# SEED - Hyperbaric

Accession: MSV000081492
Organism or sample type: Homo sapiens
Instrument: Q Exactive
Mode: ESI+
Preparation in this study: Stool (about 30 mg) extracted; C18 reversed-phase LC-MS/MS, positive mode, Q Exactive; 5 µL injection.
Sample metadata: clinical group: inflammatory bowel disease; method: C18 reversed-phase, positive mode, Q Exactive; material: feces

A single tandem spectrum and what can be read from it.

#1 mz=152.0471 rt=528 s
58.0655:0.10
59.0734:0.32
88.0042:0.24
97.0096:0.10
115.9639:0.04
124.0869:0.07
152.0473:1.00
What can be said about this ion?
Ion formula C6H11KNO+; adduct and structure open. This ion alone may not settle the call.
